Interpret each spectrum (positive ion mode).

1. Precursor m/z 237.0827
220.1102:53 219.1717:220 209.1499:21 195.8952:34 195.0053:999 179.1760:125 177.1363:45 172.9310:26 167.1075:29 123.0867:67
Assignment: Likely calcium adduct ion: CaC8H21O3S+. A better scan would help confirm this. (p = 0.91). Retention 31.7 min.

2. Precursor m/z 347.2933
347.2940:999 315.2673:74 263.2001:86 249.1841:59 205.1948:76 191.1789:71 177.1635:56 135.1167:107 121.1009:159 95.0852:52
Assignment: A weak lead: FA 22:4 methyl ester, C23H38O2, [M+H]+. (p = 0.60). Retention 39.0 min.
Peak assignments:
  347.2940 C23H39O2+ (precursor)
  315.2673 C22H35O+ loss of CH4O
  263.2001 C17H27O2+ loss of C6H12
  249.1841 C16H25O2+ loss of C7H14
  205.1948 C15H25+
  191.1789 C14H23+
  177.1635 C13H21+
  135.1167 C10H15+
  121.1009 C9H13+
  95.0852 C7H11+

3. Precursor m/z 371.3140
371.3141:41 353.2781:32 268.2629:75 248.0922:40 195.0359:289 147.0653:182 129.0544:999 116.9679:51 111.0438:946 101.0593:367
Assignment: [M+H]+ of C22H42O4, probably Di(2-ethylhexyl) adipate, CCCCC(CC)COC(=O)CCCCC(=O)OCC(CC)CCCC. Class: Fatty Acyls. (p = 0.76). Retention 32.9 min.
Peak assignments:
  371.3141 C22H43O4+ (precursor)
  147.0653 C6H11O4+
  129.0544 C6H9O3+
  111.0438 C6H7O2+
  101.0593 C5H9O2+
Chance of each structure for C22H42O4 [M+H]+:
  76% Di(2-ethylhexyl) adipate, CCCCC(CC)COC(=O)CCCCC(=O)OCC(CC)CCCC
  5% Dioctyl adipate, CCCCCCCCOC(=O)CCCCC(=O)OCCCCCCCC
  19% none of these

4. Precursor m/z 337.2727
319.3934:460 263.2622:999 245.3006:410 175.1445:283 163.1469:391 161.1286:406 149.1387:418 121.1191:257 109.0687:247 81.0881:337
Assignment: Tentative composition C21H37O3+. Some main peaks are unassigned, so the spectrum may be mixed. Retention 36.1 min.

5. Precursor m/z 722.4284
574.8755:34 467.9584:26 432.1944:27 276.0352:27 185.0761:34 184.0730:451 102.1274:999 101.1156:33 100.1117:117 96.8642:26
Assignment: By mass alone: 102.1274 C6H16N+, 100.1117 C6H14N+. Retention 36.8 min.

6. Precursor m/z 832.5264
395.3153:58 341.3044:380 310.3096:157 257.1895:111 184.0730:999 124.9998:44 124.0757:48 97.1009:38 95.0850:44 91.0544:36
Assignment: Tentatively CCCCCCCCCCCCCCCCCC(=O)OCC(COP(=O)(O)OCCN)OC(=O)CCCC=CCC1C2CC(OO2)C1C=CC(CCCCC)OO or a related isomer (C43H78NO12P, [M+H]+). (p = 0.57). Retention 36.3 min.
Peak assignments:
  395.3153 C24H43O4+
  341.3044 C21H41O3+
  310.3096 C20H40NO+
  257.1895 C18H25O+
  184.0730 C5H15NO4P+
  124.9998 C2H6O4P+
  124.0757 C7H10NO+
  95.0850 C7H11+
Chance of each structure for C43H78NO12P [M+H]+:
  20% CCCCCCCCCCCCCCCCCC(=O)OCC(COP(=O)(O)OCCN)OC(=O)CCCC=CCC1C2CC(OO2)C1C=CC(CCCCC)OO
  6% CCC=CCC(O)C=CC1OC(O)CC(O)C1CC=CCCCC(=O)OC(COC(=O)CCCCCCCCCCCCCCCCC)COP(=O)(O)OCCN
  5% CCCCCCC=CCCCCCCCCCC(=O)OC(COC(=O)CCCC=CCC1C(O)CC(O)OC1C=CC(O)CCCCC)COP(=O)(O)OCCN
  69% none of these

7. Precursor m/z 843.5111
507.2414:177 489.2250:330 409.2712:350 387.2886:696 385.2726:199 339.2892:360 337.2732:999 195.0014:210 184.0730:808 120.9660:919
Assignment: Unknown. Retention 40.0 min.

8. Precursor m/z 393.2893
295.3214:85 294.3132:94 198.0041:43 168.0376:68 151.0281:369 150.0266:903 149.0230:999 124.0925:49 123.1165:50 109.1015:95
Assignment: By mass alone: 123.1165 C9H15+, 109.1015 C8H13+. Retention 32.1 min.

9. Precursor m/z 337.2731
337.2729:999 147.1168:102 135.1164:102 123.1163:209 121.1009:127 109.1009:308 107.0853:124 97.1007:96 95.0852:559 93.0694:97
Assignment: Probably MG 18:2, C21H38O4, as [M+H-H2O]+. (p = 0.70). Retention 35.1 min.
Peak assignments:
  337.2729 C21H37O3+ (precursor)
  147.1168 C11H15+
  135.1164 C10H15+
  123.1163 C9H15+
  121.1009 C9H13+
  109.1009 C8H13+
  107.0853 C8H11+
  97.1007 C7H13+
  95.0852 C7H11+
  93.0694 C7H9+

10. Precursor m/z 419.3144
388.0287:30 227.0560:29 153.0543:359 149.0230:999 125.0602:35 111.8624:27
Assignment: C26H43O4+; most likely C26H42O4 as [M+H]+. No structure assigned. Class: Benzene and substituted derivatives. (p = 0.78). Retention 39.4 min.
Peak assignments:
  153.0543 C8H9O3+
  149.0230 C8H5O3+
Chance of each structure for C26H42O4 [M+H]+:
  18% Diisononyl phthalate, CC(C)CCCCCCOC(=O)c1ccccc1C(=O)OCCCCCCC(C)C
  5% Octyl decyl phthalate, CCCCCCCCCCOC(=O)c1ccccc1C(=O)OCCCCCCCC
  5% 2-O-(5-methylhexyl) 1-O-undecyl benzene-1,2-dicarboxylate, CCCCCCCCCCCOC(=O)c1ccccc1C(=O)OCCCCC(C)C
  4% 1-O-dodecyl 2-O-(4-methylpentyl) benzene-1,2-dicarboxylate, CCCCCCCCCCCCOC(=O)c1ccccc1C(=O)OCCCC(C)C
  4% 2-O-butan-2-yl 1-O-tetradecyl benzene-1,2-dicarboxylate, CCCCCCCCCCCCCCOC(=O)c1ccccc1C(=O)OC(C)CC
  64% none of these

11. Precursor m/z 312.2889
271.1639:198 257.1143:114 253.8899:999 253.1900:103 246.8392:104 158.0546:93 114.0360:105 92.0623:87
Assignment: Tentative composition C19H38NO2+. Retention 33.3 min.

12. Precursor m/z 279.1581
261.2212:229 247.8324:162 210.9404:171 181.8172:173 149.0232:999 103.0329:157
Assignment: C16H23O4+; most likely C16H22O4 as [M+H]+. No structure assigned. Class: Benzene and substituted derivatives. (p = 0.88). Retention 34.4 min.
Peak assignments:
  149.0232 C8H5O3+
Chance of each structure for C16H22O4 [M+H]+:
  25% Octyl hydrogen phthalate, CCCCCCCCOC(=O)c1ccccc1C(=O)O
  5% Diisobutyl phthalate, CC(C)COC(=O)c1ccccc1C(=O)OCC(C)C
  4% Dibutyl phthalate, CCCCOC(=O)c1ccccc1C(=O)OCCCC
  66% none of these

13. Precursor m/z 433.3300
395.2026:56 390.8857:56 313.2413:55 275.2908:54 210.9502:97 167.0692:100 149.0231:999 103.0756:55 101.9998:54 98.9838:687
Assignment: C27H45O4+; most likely C27H44O4 as [M+H]+. No structure assigned. A better scan would help confirm this. (p = 0.74). Retention 40.1 min.
Peak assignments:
  167.0692 C9H11O3+
  149.0231 C8H5O3+
  103.0756 C5H11O2+

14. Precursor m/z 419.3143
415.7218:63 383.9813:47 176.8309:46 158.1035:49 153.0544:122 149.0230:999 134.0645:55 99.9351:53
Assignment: C26H43O4+; most likely C26H42O4 as [M+H]+. No structure assigned. Class: Benzene and substituted derivatives. (p = 0.70). Retention 40.4 min.
Peak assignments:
  153.0544 C8H9O3+
  149.0230 C8H5O3+
Chance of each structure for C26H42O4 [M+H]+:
  30% Diisononyl phthalate, CC(C)CCCCCCOC(=O)c1ccccc1C(=O)OCCCCCCC(C)C
  5% Octyl decyl phthalate, CCCCCCCCCCOC(=O)c1ccccc1C(=O)OCCCCCCCC
  4% 2-O-(5-methylhexyl) 1-O-undecyl benzene-1,2-dicarboxylate, CCCCCCCCCCCOC(=O)c1ccccc1C(=O)OCCCCC(C)C
  4% 1-O-dodecyl 2-O-(4-methylpentyl) benzene-1,2-dicarboxylate, CCCCCCCCCCCCOC(=O)c1ccccc1C(=O)OCCCC(C)C
  4% 2-O-butan-2-yl 1-O-tetradecyl benzene-1,2-dicarboxylate, CCCCCCCCCCCCCCOC(=O)c1ccccc1C(=O)OC(C)CC
  53% none of these

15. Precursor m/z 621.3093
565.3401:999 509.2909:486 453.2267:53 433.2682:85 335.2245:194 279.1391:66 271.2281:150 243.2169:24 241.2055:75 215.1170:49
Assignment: Composition C33H51O7P2+; not identified further. A better scan would help confirm this. Some main peaks are unassigned, so the spectrum may be mixed. Retention 36.5 min.

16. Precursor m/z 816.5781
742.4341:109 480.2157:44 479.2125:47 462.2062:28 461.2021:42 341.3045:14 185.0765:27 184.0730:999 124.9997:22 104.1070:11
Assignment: Probably PC 36:3;O2, C44H82NO10P, as [M+H]+. (p = 0.76). Retention 37.3 min.
Peak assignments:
  184.0730 C5H15NO4P+

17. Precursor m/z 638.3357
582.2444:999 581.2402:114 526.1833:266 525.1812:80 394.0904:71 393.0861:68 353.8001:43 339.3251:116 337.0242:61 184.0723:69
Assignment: Tentative composition C33H54NO7P2+. Another ion of the same compound would help confirm this. Some main peaks are unassigned, so the spectrum may be mixed. Retention 36.5 min.

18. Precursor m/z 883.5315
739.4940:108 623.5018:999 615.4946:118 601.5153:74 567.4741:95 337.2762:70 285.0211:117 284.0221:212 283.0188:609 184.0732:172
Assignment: Probably PI 38:6, C47H79O13P, as [M+H]+. Another ion of the same compound would help confirm this. (p = 0.80). Retention 39.1 min.
Peak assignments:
  615.4946 C39H67O5+
  601.5153 C39H69O4+
  184.0732 C9H12O4+•

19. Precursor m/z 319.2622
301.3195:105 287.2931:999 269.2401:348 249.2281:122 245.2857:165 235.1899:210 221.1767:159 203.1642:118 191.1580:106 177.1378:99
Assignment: Composition C21H35O2+; not identified further. A better scan would help confirm this. Some main peaks are unassigned, so the spectrum may be mixed. Retention 31.9 min.

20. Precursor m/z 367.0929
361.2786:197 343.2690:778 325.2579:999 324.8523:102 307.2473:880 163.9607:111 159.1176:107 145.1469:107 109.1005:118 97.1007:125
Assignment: By mass alone: 109.1005 C8H13+, 97.1007 C7H13+. Retention 32.5 min.

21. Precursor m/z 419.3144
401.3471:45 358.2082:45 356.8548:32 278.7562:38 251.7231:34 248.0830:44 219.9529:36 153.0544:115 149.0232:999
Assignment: C26H43O4+; most likely C26H42O4 as [M+H]+. No structure assigned. Class: Benzene and substituted derivatives. (p = 0.70). Retention 37.3 min.
Peak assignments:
  153.0544 C8H9O3+
  149.0232 C8H5O3+
Chance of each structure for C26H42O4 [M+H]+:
  24% Diisononyl phthalate, CC(C)CCCCCCOC(=O)c1ccccc1C(=O)OCCCCCCC(C)C
  5% Octyl decyl phthalate, CCCCCCCCCCOC(=O)c1ccccc1C(=O)OCCCCCCCC
  3% Dinonyl phthalate, CCCCCCCCCOC(=O)c1ccccc1C(=O)OCCCCCCCCC
  68% none of these

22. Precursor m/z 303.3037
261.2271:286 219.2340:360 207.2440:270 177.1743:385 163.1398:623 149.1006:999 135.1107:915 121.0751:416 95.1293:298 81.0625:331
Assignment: Composition C22H39+; not identified further. A better scan would help confirm this. Some main peaks are unassigned, so the spectrum may be mixed. Retention 37.5 min.

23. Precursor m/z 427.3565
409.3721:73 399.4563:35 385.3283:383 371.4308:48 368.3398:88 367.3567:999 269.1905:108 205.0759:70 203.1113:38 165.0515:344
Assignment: Tentative composition C29H47O2+. Retention 32.1 min.

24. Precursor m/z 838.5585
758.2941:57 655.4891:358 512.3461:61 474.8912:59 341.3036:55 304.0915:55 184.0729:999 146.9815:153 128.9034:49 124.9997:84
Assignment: Tentative composition C46H81NO10P+. (p = 0.69). Retention 38.6 min.
Peak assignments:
  341.3036 C21H41O3+
  184.0729 C5H15NO4P+
  124.9997 C2H6O4P+

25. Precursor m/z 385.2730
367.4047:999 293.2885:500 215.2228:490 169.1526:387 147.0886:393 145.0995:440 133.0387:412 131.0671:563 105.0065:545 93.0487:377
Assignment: Composition C25H37O3+; not identified further. A better scan would help confirm this. Some main peaks are unassigned, so the spectrum may be mixed. Retention 35.8 min.

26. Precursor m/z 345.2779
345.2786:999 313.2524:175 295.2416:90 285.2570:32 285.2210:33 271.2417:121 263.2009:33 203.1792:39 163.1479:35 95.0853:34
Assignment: C23H37O2+; most likely C23H36O2 as [M+H]+. No structure assigned. Class: Fatty Acyls. (p = 0.73). Retention 35.5 min.
Peak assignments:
  345.2786 C23H37O2+ (precursor)
  313.2524 C22H33O+ loss of CH4O
  295.2416 C22H31+ loss of CH6O2
  285.2570 C21H33+ loss of C2H4O2
  285.2210 C20H29O+ loss of C3H8O
  271.2417 C20H31+ loss of C3H6O2
  263.2009 C17H27O2+ loss of C6H10
  203.1792 C15H23+
  163.1479 C12H19+
  95.0853 C7H11+

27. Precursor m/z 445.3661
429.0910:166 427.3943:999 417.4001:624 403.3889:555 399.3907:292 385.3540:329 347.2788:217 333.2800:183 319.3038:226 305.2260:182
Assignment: Composition C29H49O3+; not identified further. A better scan would help confirm this. Some main peaks are unassigned, so the spectrum may be mixed. Retention 39.7 min.

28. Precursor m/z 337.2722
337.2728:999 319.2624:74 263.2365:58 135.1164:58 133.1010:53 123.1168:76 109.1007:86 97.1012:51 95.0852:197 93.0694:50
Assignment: A weak lead: MG 18:2, C21H38O4, [M+H-H2O]+. (p = 0.69). Retention 34.1 min.
Peak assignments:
  337.2728 C21H37O3+ (precursor)
  319.2624 C21H35O2+ loss of H2O
  263.2365 C18H31O+ loss of C3H6O2
  135.1164 C10H15+
  133.1010 C10H13+
  123.1168 C9H15+
  109.1007 C8H13+
  97.1012 C7H13+
  95.0852 C7H11+
  93.0694 C7H9+

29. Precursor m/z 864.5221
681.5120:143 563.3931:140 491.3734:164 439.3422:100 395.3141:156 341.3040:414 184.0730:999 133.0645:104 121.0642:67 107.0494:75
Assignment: By mass alone: 107.0494 C7H7O+. Retention 31.3 min.

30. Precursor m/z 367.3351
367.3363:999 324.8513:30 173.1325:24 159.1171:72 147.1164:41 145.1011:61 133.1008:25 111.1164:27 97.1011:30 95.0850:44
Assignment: Tentative composition C27H43+. (p = 0.70). Retention 31.5 min.
Peak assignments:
  367.3363 C27H43+ (precursor)
  173.1325 C13H17+
  159.1171 C12H15+
  147.1164 C11H15+
  145.1011 C11H13+
  133.1008 C10H13+
  111.1164 C8H15+
  97.1011 C7H13+
  95.0850 C7H11+

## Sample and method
Species: Papio anubis
Instrument: LTQ Orbitrap Velos (Thermo Scientific)
Material: fetal cardiac tissue
Data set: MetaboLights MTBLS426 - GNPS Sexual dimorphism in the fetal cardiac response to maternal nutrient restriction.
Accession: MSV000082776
